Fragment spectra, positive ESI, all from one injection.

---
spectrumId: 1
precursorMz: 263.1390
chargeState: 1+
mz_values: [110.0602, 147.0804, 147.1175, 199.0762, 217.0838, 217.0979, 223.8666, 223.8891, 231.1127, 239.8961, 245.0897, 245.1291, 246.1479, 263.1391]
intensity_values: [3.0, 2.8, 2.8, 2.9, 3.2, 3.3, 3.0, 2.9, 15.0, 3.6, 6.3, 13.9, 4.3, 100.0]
assignment: ["C6H8NO+", "C10H11O+", "C11H15+", "C13H11O2+ loss of CH8N2O", null, "C12H13N2O2+ loss of C2H6O", null, null, "C13H15N2O2+ loss of CH4O", null, null, "C14H17N2O2+ loss of H2O", null, "C14H19N2O3+ (precursor)"]
Annotation: C14H19N2O3+; most likely C14H18N2O3 as [M+H]+. No structure assigned. RT = 100 s

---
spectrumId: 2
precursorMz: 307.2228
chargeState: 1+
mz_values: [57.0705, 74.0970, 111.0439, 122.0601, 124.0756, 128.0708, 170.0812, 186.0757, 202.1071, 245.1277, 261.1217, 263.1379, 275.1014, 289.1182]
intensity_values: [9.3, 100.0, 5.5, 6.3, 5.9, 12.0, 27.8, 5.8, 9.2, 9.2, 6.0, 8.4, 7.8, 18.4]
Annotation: By mass alone: 74.0970 C4H12N+. Formula: undetermined. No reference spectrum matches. RT = 100 s

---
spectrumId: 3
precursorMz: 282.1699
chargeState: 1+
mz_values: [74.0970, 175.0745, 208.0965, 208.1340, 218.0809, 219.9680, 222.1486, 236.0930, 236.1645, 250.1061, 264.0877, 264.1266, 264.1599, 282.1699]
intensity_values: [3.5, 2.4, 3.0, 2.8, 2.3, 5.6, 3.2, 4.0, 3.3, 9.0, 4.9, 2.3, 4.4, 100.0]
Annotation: C15H24NO4+; most likely C15H23NO4 as [M+H]+. No structure assigned. RT = 101 s

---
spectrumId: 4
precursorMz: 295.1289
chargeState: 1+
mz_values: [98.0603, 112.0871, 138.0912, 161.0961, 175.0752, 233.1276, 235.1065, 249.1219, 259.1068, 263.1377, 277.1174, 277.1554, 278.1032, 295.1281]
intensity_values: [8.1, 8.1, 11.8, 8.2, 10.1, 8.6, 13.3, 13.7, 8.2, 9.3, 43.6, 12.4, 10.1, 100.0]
assignment: ["C5H8NO+", null, "C8H12NO+", "C11H13O+", "C11H11O2+", null, null, null, null, null, null, null, "C14H16NO5+ loss of NH3", "C14H19N2O5+ (precursor)"]
Annotation: C14H19N2O5+; most likely C14H18N2O5 as [M+H]+. No structure assigned. RT = 101 s

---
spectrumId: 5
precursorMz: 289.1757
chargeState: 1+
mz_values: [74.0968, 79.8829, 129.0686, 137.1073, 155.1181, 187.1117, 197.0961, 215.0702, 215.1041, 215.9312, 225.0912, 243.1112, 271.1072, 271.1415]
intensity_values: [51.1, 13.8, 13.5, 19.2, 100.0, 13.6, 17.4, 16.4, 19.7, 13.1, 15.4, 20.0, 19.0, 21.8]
assignment: ["C4H12N+", null, null, "C8H13N2+", "C8H15N2O+", null, null, null, null, null, null, "C11H17NO5+•", null, "C13H21NO5+•"]
Annotation: Ion formula probably C13H25N2O5+. This ion alone may not settle the call. RT = 102 s

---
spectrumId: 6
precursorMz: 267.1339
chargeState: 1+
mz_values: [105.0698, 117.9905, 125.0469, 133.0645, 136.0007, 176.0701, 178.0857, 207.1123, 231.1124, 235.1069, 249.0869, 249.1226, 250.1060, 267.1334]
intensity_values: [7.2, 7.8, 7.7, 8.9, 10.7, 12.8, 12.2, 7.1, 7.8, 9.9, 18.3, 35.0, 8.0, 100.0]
assignment: ["C8H9+", null, "C6H7NO2+•", "C9H9O+", null, "C10H10NO2+ loss of C3H9NO2", "C10H12NO2+ loss of C3H7NO2", "C11H15N2O2+ loss of C2H4O2", "C13H15N2O2+ loss of 2 H2O", null, null, null, null, "C13H19N2O4+ (precursor)"]
Annotation: Ion formula C13H19N2O4+; adduct and structure open. This scan alone may not settle the call. RT = 102 s

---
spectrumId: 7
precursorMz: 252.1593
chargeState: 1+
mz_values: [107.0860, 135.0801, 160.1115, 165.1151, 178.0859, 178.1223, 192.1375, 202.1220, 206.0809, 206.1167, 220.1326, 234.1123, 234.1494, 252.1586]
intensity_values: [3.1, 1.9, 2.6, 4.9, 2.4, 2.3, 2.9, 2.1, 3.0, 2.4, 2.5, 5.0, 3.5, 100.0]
assignment: ["C8H11+", "C9H11O+", "C11H14N+ loss of C3H8O3", "C10H15NO+•", "C10H12NO2+ loss of C4H10O", "C11H16NO+ loss of C3H6O2", null, null, null, null, null, null, "C14H20NO2+ loss of H2O", "C14H22NO3+ (precursor)"]
Annotation: Ion formula C14H22NO3+; adduct and structure open. RT = 102 s

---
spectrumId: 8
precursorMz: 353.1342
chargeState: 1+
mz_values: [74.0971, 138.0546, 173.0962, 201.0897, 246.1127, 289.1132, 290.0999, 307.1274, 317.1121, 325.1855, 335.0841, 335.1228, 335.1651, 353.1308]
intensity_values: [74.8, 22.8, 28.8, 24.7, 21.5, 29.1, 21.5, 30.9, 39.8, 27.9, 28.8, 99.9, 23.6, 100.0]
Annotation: Formula: undetermined. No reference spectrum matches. RT = 102 s

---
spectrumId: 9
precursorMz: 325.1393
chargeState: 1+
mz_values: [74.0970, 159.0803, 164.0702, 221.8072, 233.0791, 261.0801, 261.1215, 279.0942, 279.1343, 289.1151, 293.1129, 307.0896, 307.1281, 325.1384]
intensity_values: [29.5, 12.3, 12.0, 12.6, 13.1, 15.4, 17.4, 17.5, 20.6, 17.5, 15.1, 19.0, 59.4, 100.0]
assignment: ["C4H12N+", "C11H11O+", "C9H10NO2+", null, null, null, null, null, "C14H19N2O4+ loss of CH2O2", null, "C14H17N2O5+ loss of CH4O", null, null, "C15H21N2O6+ (precursor)"]
Annotation: Ion formula probably C15H21N2O6+. RT = 103 s

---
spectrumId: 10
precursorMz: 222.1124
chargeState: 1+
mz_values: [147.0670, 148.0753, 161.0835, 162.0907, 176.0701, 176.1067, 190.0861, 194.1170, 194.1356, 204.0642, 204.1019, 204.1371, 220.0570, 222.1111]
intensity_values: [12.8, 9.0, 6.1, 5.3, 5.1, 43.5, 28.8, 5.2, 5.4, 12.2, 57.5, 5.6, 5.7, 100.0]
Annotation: Losses from the precursor: H2O to 204.1019, CH4O to 190.0861, CH2O2 to 176.1067. By mass alone: 147.0670 C7H7N4+. Formula: undetermined. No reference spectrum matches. RT = 103 s

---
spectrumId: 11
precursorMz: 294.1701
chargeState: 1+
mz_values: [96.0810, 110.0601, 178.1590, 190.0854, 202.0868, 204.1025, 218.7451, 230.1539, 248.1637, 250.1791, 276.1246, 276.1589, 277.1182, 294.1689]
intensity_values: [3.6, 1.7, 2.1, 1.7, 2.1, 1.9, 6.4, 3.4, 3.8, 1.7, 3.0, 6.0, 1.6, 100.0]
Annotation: Ion formula C16H24NO4+; adduct and structure open. RT = 104 s

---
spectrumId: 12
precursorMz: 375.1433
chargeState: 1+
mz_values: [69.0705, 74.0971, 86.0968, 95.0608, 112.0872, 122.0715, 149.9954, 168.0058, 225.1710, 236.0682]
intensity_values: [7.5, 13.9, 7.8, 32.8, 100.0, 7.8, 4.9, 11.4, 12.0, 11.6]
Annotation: By mass alone: 122.0715 C6H8N3+, 112.0872 C5H10N3+, 95.0608 C5H7N2+, 86.0968 C5H12N+, 74.0971 C4H12N+. Formula: undetermined. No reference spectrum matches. RT = 104 s

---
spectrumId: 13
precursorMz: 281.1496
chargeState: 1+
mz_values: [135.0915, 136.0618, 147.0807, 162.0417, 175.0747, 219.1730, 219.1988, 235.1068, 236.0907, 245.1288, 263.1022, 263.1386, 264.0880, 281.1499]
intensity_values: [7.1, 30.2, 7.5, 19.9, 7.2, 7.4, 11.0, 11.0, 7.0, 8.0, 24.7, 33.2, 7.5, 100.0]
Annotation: Ion formula probably C14H21N2O4+. RT = 104 s

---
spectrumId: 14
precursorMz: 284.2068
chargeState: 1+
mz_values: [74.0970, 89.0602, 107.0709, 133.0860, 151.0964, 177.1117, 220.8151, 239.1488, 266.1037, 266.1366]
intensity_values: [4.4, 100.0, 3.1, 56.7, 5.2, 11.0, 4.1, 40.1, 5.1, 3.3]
assignment: [null, "C4H9O2+", null, "C6H13O3+", "C6H15O4+", null, null, "C10H23O6+ loss of C2H7N", null, null]
Annotation: [M+NH4]+ of C12H26O6; best candidate, uncertain: 3,6,9,12,15-Pentaoxaheptadecan-1-ol, CCOCCOCCOCCOCCOCCO. Likely class: Organooxygen compounds. RT = 106 s.
Possible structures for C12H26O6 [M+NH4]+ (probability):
- 3,6,9,12,15-Pentaoxaheptadecan-1-ol, CCOCCOCCOCCOCCOCCO 53%
- something else 47%

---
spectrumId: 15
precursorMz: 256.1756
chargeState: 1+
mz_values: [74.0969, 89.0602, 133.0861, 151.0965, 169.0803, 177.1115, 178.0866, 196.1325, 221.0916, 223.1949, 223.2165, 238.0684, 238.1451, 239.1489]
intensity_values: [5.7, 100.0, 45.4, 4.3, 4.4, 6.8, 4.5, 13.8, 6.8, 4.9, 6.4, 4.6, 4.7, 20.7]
assignment: [null, "C4H9O2+", "C6H13O3+", "C6H15O4+", null, "C8H17O4+ loss of C2H9NO2", null, null, null, null, null, null, null, "C10H23O6+ loss of NH3"]
Annotation: [M+NH4]+ of C10H22O6; best candidate, uncertain: pentaethylene glycol, OCCOCCOCCOCCOCCO. Likely class: Organooxygen compounds. This scan alone may not settle the call. RT = 107 s.
Possible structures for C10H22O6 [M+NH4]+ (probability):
- pentaethylene glycol, OCCOCCOCCOCCOCCO 54%
- something else 46%

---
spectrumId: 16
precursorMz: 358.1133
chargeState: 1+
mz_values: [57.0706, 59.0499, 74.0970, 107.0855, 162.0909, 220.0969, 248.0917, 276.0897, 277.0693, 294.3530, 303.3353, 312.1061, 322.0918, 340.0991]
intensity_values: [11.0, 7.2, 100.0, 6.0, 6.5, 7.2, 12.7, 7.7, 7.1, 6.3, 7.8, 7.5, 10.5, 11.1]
assignment: ["C4H9+", "C3H7O+", "C4H12N+", "C8H11+", "C10H12NO+", "C12H14NO3+", "C13H14NO4+", null, null, null, null, null, null, null]
Annotation: Ion formula probably C15H20NO9+. This scan alone may not settle the call. RT = 107 s

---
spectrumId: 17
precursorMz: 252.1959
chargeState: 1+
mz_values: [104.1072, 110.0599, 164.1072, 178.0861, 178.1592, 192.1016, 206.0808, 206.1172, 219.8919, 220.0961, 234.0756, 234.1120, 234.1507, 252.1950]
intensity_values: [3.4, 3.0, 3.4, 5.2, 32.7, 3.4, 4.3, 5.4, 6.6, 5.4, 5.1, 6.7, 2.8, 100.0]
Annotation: Ion formula probably C15H26NO2+. RT = 108 s

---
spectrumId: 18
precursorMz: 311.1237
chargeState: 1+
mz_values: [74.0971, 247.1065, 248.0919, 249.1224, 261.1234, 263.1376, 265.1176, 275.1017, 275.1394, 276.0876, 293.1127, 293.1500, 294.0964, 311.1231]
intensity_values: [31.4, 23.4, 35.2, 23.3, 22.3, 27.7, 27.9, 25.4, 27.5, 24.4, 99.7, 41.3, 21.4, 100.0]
assignment: ["C4H12N+", null, "C13H14NO4+ loss of CH5NO2", null, null, null, null, null, null, "C14H14NO5+ loss of H2O + NH3", null, null, null, "C14H19N2O6+ (precursor)"]
Annotation: Ion formula C14H19N2O6+; adduct and structure open. RT = 110 s

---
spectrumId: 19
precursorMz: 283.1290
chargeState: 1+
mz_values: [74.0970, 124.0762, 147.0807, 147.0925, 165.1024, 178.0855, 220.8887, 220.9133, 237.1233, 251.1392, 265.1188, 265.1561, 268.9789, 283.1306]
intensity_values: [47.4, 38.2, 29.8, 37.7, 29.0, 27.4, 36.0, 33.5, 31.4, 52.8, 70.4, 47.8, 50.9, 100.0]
assignment: ["C4H12N+", "C7H10NO+", "C10H11O+", "C9H11N2+", "C9H13N2O+", null, null, null, "C12H17N2O3+ loss of CH2O2", null, "C13H17N2O4+ loss of H2O", null, null, "C13H19N2O5+ (precursor)"]
Annotation: C13H19N2O5+; most likely C13H18N2O5 as [M+H]+. No structure assigned. RT = 110 s

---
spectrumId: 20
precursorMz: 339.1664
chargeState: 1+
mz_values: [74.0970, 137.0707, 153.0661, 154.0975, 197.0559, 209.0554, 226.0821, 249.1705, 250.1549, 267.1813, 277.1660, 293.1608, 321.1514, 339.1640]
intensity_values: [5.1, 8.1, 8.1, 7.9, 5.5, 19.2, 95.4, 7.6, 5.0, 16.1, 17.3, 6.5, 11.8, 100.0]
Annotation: Candidate ion formulas, none certain: C15H23N4O5+ (score 0.55, explains 55%). Top candidate: [M+H]+ of C15H22N4O5. If C15H23N4O5+: main product ions: 293.1608 C14H21N4O3+, 277.1660 C14H21N4O2+, 267.1813 C13H23N4O2+, 250.1549 C13H20N3O2+, 226.0821 C9H12N3O4+, 209.0554 C9H9N2O4+, 197.0559 C8H9N2O4+, 154.0975 C7H12N3O+, 153.0661 C7H9N2O2+, 137.0707 C7H9N2O+, 74.0970 C4H12N+. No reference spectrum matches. RT = 112 s

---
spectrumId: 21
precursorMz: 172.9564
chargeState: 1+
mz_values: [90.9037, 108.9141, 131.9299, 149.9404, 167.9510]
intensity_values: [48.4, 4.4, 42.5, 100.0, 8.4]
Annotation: Likely inorganic or metal-containing ion. RT = 112 s

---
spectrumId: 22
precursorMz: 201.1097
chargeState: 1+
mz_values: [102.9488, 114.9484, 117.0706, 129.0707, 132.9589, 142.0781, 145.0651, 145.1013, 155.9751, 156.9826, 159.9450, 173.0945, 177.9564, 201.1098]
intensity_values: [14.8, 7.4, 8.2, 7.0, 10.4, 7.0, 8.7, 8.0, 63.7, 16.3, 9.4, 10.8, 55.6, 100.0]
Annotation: Formula: undetermined. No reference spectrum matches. RT = 114 s

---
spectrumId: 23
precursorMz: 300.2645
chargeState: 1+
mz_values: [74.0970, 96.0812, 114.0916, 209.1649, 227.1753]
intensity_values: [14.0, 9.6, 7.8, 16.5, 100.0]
assignment: ["C4H12N+", "C6H10N+", "C6H12NO+", null, "C12H23N2O2+ loss of C4H11N"]
Annotation: Ion formula probably C16H34N3O2+. RT = 115 s

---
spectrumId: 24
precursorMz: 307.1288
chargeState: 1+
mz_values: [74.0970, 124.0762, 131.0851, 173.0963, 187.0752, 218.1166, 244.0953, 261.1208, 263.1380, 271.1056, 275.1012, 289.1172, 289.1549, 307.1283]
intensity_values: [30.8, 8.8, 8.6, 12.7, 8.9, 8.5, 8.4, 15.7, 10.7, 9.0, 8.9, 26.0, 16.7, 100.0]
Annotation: Ion formula probably C15H19N2O5+. This scan alone may not settle the call. RT = 115 s

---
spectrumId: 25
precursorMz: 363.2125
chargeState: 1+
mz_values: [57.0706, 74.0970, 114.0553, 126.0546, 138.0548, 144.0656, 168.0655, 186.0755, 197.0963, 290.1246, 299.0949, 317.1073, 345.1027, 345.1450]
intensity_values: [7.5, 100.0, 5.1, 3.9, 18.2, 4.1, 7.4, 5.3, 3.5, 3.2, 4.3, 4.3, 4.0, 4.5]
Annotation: By mass alone: 138.0548 C7H8NO2+, 114.0553 C5H8NO2+, 74.0970 C4H12N+. Candidate ion formulas, none certain: C16H31N2O7+ (score 0.50, explains 60%). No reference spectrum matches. RT = 116 s

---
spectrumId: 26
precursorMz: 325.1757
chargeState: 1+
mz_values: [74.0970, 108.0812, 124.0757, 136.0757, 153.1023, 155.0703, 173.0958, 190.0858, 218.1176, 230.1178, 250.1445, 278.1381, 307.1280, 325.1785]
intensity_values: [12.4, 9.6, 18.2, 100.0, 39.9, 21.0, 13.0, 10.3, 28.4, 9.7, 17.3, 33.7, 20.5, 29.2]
assignment: ["C4H12N+", "C7H10N+", "C7H10NO+", "C8H10NO+", "C8H13N2O+", "C8H11O3+", "C12H13O+", "C11H12NO2+", "C13H16NO2+", "C14H16NO2+ loss of C2H9NO3", "C14H20NO3+ loss of C2H5NO2", null, null, "C16H25N2O5+ (precursor)"]
Annotation: Ion formula probably C16H25N2O5+. RT = 117 s

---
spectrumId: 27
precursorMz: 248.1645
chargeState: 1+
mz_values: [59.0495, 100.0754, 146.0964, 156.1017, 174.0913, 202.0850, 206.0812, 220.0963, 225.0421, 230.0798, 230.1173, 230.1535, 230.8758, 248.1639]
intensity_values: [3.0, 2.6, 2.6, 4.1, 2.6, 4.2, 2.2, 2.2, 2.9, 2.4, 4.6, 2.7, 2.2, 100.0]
assignment: ["C3H7O+", "C5H10NO+", "C10H12N+", "C8H14NO2+ loss of C7H8", "C11H12NO+ loss of C4H10O", null, null, null, null, null, null, "C15H20NO+ loss of H2O", null, "C15H22NO2+ (precursor)"]
Annotation: C15H22NO2+; most likely C15H21NO2 as [M+H]+. No structure assigned. RT = 117 s

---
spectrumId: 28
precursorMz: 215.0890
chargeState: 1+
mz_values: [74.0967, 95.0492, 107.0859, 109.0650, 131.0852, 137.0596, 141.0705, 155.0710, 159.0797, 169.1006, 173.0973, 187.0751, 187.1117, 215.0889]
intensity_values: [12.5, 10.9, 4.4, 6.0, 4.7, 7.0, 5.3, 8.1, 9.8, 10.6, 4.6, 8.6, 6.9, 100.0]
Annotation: Ion formula C8H16NaO5+; adduct and structure open. This ion alone may not settle the call. RT = 118 s

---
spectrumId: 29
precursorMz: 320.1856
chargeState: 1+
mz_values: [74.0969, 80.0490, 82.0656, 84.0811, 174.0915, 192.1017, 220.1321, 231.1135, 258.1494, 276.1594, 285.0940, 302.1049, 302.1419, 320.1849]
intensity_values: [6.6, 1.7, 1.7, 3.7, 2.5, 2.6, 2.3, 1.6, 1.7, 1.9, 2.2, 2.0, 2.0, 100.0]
assignment: ["C4H12N+", "C5H6N+", "C5H8N+", "C5H10N+", "C11H12NO+", "C11H14NO2+", null, null, "C16H20NO2+ loss of C2H6O2", "C16H22NO3+ loss of C2H4O", null, null, null, "C18H26NO4+ (precursor)"]
Annotation: Ion formula probably C18H26NO4+. RT = 118 s

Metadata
Source given for the study: environmental samples
MS platform: Q Exactive
Setting: shipboard incubation experiment
Material: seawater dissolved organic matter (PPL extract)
Method: LC-MS/MS positive mode, Q Exactive
Data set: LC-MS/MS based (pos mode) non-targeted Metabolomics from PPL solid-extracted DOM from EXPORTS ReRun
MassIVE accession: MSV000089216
